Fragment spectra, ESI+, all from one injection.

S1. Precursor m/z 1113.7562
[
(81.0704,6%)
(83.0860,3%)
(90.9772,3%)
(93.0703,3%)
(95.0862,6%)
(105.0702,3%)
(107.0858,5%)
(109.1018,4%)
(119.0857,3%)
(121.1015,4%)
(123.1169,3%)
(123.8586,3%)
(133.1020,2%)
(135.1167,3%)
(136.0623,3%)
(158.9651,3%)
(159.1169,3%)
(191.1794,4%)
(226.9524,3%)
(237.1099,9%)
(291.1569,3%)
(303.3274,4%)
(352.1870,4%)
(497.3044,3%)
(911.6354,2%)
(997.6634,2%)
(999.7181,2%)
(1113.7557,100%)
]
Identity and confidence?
By mass alone: 136.0623 C5H6N5+, 119.0857 C9H11+, 107.0858 C8H11+, 105.0702 C8H9+, 93.0703 C7H9+, 83.0860 C6H11+, 81.0704 C6H9+. Retention time: 750 s.

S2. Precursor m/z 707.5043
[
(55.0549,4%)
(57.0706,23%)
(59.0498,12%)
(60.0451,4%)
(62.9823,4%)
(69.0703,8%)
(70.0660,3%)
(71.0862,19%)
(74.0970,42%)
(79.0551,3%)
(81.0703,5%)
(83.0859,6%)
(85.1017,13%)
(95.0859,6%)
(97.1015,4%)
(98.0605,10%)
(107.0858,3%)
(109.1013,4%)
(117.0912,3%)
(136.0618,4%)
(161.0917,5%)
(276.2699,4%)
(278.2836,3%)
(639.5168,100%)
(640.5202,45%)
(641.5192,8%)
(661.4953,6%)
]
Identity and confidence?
By mass alone: 98.0605 C5H8NO+, 95.0859 C7H11+, 85.1017 C6H13+, 83.0859 C6H11+, 81.0703 C6H9+, 69.0703 C5H9+. Retention time: 750 s.

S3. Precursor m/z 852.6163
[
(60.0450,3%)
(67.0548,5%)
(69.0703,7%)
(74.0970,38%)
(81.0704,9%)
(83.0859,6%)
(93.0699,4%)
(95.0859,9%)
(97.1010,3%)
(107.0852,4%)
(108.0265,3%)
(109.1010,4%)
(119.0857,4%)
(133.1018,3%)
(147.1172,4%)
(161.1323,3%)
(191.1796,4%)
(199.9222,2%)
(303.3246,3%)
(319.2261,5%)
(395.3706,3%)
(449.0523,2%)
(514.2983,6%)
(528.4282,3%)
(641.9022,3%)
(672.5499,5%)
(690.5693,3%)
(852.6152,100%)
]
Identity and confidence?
By mass alone: 161.1323 C12H17+, 119.0857 C9H11+, 109.1010 C8H13+, 107.0852 C8H11+, 97.1010 C7H13+, 95.0859 C7H11+, 93.0699 C7H9+, 83.0859 C6H11+, 81.0704 C6H9+, 69.0703 C5H9+. Retention time: 749 s.

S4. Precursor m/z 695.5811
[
(55.0549,11%) [C4H7+]
(57.0706,77%) [C4H9+]
(67.0549,10%) [C5H7+]
(69.0341,13%) [C4H5O+]
(69.0705,64%) [C5H9+]
(71.0861,66%) [C5H11+]
(74.0970,7%)
(81.0341,8%) [C5H5O+]
(81.0705,28%) [C6H9+]
(83.0860,26%) [C6H11+]
(85.1017,46%) [C6H13+]
(95.0859,57%) [C7H11+]
(96.0893,5%)
(97.0289,4%) [C5H5O2+]
(97.1016,26%) [C7H13+]
(99.0808,24%) [C6H11O+]
(99.1171,5%) [C7H15+]
(109.1015,39%) [C8H13+]
(111.1171,20%) [C8H15+]
(123.1170,100%)
(124.1203,11%)
(125.1324,4%) [C9H17+]
(127.0390,13%) [C6H7O3+]
(137.1325,12%) [C10H17+]
(151.1485,5%) [C11H19+]
(165.1633,9%) [C12H21+]
(249.2578,7%) [C18H33+]
(362.2663,5%)
]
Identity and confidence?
Tentative composition C42H79O7+. Retention time: 755 s.

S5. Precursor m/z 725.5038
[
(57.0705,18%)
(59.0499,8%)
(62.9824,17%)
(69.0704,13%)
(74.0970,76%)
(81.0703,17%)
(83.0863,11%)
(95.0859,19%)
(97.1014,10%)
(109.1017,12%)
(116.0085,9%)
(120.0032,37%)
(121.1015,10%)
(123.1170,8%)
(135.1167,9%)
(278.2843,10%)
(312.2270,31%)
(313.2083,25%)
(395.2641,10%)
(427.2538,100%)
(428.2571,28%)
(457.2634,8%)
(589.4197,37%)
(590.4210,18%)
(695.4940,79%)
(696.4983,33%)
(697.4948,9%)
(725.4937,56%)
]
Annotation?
Mass differences fit CH2O to 695.4940. By mass alone: 109.1017 C8H13+, 97.1014 C7H13+, 95.0859 C7H11+, 81.0703 C6H9+, 69.0704 C5H9+. Retention time: 747 s.

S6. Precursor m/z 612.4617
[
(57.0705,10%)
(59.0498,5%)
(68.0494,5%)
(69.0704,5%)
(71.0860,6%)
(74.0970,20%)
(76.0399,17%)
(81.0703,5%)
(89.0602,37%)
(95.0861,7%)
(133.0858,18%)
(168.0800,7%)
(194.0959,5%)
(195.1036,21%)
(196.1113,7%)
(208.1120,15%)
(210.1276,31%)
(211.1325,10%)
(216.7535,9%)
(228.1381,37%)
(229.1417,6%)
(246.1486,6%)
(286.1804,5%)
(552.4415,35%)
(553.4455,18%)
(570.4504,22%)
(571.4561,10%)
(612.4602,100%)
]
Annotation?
Mass differences fit C2H4O2 to 552.4415. By mass alone: 89.0602 C4H9O2+, 81.0703 C6H9+, 74.0970 C4H12N+, 71.0860 C5H11+, 69.0704 C5H9+, 68.0494 C4H6N+. Retention time: 747 s.

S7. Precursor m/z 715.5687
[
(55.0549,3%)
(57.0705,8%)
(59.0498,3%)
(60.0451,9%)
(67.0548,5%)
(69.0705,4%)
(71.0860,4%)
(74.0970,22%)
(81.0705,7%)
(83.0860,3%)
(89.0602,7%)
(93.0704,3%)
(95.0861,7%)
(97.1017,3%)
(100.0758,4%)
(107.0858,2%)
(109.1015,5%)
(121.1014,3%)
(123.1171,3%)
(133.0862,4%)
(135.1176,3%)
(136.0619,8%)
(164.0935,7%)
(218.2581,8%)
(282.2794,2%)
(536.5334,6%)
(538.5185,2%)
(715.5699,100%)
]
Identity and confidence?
By mass alone: 164.0935 C7H10N5+, 136.0619 C5H6N5+, 109.1015 C8H13+, 107.0858 C8H11+, 100.0758 C5H10NO+, 97.1017 C7H13+, 95.0861 C7H11+, 89.0602 C4H9O2+, 83.0860 C6H11+, 71.0860 C5H11+. Retention time: 752 s.

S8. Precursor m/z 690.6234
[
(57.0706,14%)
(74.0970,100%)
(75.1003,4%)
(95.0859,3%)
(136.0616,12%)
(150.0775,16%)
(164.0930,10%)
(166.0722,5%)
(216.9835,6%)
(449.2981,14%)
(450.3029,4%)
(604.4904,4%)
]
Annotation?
By mass alone: 166.0722 C6H8N5O+, 164.0930 C7H10N5+, 150.0775 C6H8N5+, 136.0616 C5H6N5+. Retention time: 755 s.

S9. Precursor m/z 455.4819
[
(55.0549,31%) [C4H7+]
(57.0705,100%) [C4H9+]
(58.0740,4%)
(69.0705,81%) [C5H9+]
(70.0738,3%)
(71.0861,77%) [C5H11+]
(72.0896,4%)
(81.0704,4%)
(83.0860,67%) [C6H11+]
(84.0894,5%)
(85.1017,45%) [C6H13+]
(86.1050,3%)
(95.0860,3%)
(97.1015,70%) [C7H13+]
(98.1050,6%)
(99.1171,5%) [C7H15+]
(111.1171,31%) [C8H15+]
(125.1326,10%) [C9H17+]
(216.7915,6%)
]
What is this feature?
[M+H]+ of C30H62O2; a weak lead is triacontane-1,13-diol, CCCCCCCCCCCCCCCCCC(O)CCCCCCCCCCCCO or something close to it. Retention time: 749 s.
Candidates for C30H62O2 [M+H]+, with the chance of each: 0.08 triacontane-1,13-diol, CCCCCCCCCCCCCCCCCC(O)CCCCCCCCCCCCO | 0.04 triacontane-1,15-diol, CCCCCCCCCCCCCCCC(O)CCCCCCCCCCCCCCO | 0.04 triacontane-1,16-diol, CCCCCCCCCCCCCCC(O)CCCCCCCCCCCCCCCO | 0.84 something else

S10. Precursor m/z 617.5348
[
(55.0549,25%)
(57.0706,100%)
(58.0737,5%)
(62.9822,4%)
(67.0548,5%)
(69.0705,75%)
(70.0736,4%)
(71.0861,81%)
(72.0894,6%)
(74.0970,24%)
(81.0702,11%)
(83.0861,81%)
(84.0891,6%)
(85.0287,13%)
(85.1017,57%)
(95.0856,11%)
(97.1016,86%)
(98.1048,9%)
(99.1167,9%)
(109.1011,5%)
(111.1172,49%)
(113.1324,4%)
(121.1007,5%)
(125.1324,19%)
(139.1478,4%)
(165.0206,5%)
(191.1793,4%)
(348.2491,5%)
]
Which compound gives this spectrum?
By mass alone: 125.1324 C9H17+, 111.1172 C8H15+, 99.1167 C7H15+, 97.1016 C7H13+, 95.0856 C7H11+, 85.1017 C6H13+, 85.0287 C4H5O2+, 83.0861 C6H11+, 81.0702 C6H9+. Retention time: 749 s.

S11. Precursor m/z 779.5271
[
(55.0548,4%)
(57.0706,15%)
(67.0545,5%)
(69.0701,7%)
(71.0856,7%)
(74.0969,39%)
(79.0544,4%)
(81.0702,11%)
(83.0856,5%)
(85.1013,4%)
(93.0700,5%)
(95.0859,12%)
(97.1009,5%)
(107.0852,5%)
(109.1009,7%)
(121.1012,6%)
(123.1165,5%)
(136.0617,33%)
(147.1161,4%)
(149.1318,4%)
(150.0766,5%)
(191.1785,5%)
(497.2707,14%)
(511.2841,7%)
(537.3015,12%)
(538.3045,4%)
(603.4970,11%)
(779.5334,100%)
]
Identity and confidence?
Mass differences fit C6H8O6 to 603.4970. By mass alone: 150.0766 C5H12NO4+, 136.0617 C5H6N5+, 109.1009 C8H13+, 107.0852 C8H11+, 97.1009 C7H13+, 95.0859 C7H11+, 93.0700 C7H9+, 85.1013 C6H13+, 83.0856 C6H11+, 81.0702 C6H9+, 79.0544 C6H7+, 74.0969 C4H12N+, 71.0856 C5H11+, 69.0701 C5H9+, 67.0545 C5H7+. Retention time: 748 s.

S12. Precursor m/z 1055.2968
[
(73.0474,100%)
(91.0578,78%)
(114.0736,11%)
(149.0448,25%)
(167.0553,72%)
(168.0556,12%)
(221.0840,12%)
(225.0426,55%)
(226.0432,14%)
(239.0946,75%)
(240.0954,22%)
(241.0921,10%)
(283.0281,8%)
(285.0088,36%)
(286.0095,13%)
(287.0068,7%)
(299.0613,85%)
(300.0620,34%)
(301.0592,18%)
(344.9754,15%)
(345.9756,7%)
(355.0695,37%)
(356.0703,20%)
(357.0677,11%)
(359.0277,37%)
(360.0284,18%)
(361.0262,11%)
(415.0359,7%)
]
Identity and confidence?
Reads as siloxane background ion. Retention time: 747 s.

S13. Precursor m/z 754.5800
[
(57.0706,23%) [C4H9+]
(59.0498,7%) [C3H7O+]
(60.0450,4%)
(69.0704,5%) [C5H9+]
(71.0861,12%) [C5H11+]
(74.0970,100%) [C4H12N+]
(75.1003,4%)
(81.0704,5%) [C6H9+]
(83.0861,5%) [C6H11+]
(85.1016,7%) [C6H13+]
(95.0859,6%) [C7H11+]
(97.1016,5%) [C7H13+]
(106.0499,6%) [C3H8NO3+]
(109.1016,3%)
(121.1013,4%)
(136.0615,6%) [C4H10NO4+]
(145.0607,9%)
(217.2092,3%)
(251.2374,3%)
(276.2684,9%) [C19H34N+]
(280.2635,5%) [C18H34NO+]
(308.2588,9%) [C19H34NO2+]
(395.2913,3%)
(754.5804,98%) [precursor]
]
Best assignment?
Likely the lipid HexCer 35:0;O3 (C41H81NO9, [M+Na]+). This ion alone may not settle the call. Retention time: 748 s.

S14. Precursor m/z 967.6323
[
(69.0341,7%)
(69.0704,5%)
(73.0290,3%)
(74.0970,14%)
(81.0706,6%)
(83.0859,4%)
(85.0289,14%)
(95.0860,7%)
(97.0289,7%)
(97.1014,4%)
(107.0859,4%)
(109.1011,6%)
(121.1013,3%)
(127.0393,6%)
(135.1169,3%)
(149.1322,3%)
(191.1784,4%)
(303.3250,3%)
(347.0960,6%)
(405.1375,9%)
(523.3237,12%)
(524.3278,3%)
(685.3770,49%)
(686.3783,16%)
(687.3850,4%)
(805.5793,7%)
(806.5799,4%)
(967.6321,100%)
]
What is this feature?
Mass differences fit C6H10O5 to 805.5793. By mass alone: 149.1322 C11H17+, 127.0393 C6H7O3+, 109.1011 C8H13+, 107.0859 C8H11+, 97.1014 C7H13+, 97.0289 C5H5O2+, 95.0860 C7H11+, 85.0289 C4H5O2+, 83.0859 C6H11+. Retention time: 751 s.

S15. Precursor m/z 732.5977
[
(55.0549,12%) [C4H7+]
(57.0706,29%) [C4H9+]
(60.0451,43%) [C2H6NO+]
(67.0549,28%) [C5H7+]
(69.0704,26%) [C5H9+]
(70.0658,9%) [C4H8N+]
(71.0861,19%) [C5H11+]
(74.0970,34%) [C4H12N+]
(81.0704,33%) [C6H9+]
(83.0859,29%) [C6H11+]
(85.1016,11%) [C6H13+]
(95.0859,38%) [C7H11+]
(97.1014,23%) [C7H13+]
(109.1012,21%) [C8H13+]
(111.1174,10%) [C8H15+]
(123.1170,13%)
(135.1170,11%)
(194.0667,29%) [C6H12NO6+]
(208.0829,47%)
(254.2839,8%) [C17H36N+]
(266.2840,48%) [C18H36N+]
(267.2875,9%)
(284.2946,52%) [C18H38NO+]
(285.2975,11%)
(286.2731,14%)
(534.5211,9%)
(552.5352,100%) [C35H70NO3+]
(553.5377,48%)
]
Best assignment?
Likely the lipid HexCer 35:0;O3 (C41H81NO9, [M+H]+). Retention time: 749 s.

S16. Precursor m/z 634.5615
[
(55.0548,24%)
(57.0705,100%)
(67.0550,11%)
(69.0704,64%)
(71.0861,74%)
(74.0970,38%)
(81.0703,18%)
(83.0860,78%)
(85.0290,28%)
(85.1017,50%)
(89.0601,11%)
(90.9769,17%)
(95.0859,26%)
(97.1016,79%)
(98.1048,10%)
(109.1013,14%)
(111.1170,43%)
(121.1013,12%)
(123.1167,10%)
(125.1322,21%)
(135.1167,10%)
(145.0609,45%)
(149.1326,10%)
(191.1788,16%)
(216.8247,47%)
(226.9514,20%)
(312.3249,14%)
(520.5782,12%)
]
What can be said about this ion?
By mass alone: 149.1326 C11H17+, 145.0609 C5H9N2O3+, 125.1322 C9H17+, 111.1170 C8H15+, 109.1013 C8H13+, 97.1016 C7H13+, 95.0859 C7H11+, 89.0601 C4H9O2+, 85.1017 C6H13+, 83.0860 C6H11+, 81.0703 C6H9+, 74.0970 C4H12N+, 69.0704 C5H9+. Retention time: 753 s.

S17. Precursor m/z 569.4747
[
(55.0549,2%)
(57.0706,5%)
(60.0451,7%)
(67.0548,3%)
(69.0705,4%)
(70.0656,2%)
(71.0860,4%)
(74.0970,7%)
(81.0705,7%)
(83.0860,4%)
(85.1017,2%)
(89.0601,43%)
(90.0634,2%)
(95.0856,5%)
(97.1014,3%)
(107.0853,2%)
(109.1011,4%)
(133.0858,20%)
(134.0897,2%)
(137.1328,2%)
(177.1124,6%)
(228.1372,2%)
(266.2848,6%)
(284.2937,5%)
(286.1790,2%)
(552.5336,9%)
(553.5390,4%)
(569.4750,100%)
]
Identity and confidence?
By mass alone: 109.1011 C8H13+, 97.1014 C7H13+, 95.0856 C7H11+, 89.0601 C4H9O2+, 83.0860 C6H11+, 71.0860 C5H11+. Retention time: 750 s.

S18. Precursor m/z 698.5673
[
(57.0703,10%) [C4H9+]
(60.0450,20%) [C2H6NO+]
(67.0546,9%) [C5H7+]
(69.0702,11%) [C5H9+]
(71.0862,6%) [C5H11+]
(74.0970,43%) [C4H12N+]
(81.0703,15%) [C6H9+]
(83.0861,13%) [C6H11+]
(93.0700,6%) [C7H9+]
(95.0859,18%) [C7H11+]
(97.1015,13%) [C7H13+]
(106.0502,23%) [C3H8NO3+]
(107.0853,5%) [C8H11+]
(109.1015,7%) [C8H13+]
(121.1014,12%)
(135.1166,6%)
(145.0607,29%) [C5H9N2O3+]
(159.0276,100%) [C4H5N3O4+•]
(233.2256,6%) [C17H29+]
(251.2354,10%)
(280.2649,13%)
(308.2581,18%) [C19H34NO2+]
(395.2881,10%)
(413.2997,8%)
(427.2517,10%)
(612.5126,7%)
(669.4721,7%)
(670.4766,7%)
]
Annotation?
Tentative composition C39H76N3O7+. This ion alone may not settle the call. Retention time: 747 s.

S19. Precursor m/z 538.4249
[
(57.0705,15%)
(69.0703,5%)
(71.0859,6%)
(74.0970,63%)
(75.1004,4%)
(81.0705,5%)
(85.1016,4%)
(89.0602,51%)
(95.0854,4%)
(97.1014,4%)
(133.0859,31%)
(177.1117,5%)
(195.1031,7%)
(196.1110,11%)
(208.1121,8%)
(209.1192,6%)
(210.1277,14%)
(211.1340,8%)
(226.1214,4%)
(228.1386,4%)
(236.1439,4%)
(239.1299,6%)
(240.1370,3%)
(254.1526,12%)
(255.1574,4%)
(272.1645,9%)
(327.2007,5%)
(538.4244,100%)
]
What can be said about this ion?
By mass alone: 97.1014 C7H13+, 95.0854 C7H11+, 89.0602 C4H9O2+, 85.1016 C6H13+, 74.0970 C4H12N+, 71.0859 C5H11+, 69.0703 C5H9+. Retention time: 748 s.

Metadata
Source given for the study: environmental samples
MS platform: Q Exactive HF
Study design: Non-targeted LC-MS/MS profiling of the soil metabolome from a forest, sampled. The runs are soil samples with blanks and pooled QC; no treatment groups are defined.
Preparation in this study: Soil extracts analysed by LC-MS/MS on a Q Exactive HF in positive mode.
Run details: material: forest soil; method: positive mode LC-MS/MS, Q Exactive HF; setting: forest
Title: Tuebingen Forest Soil Meta-Metabolome
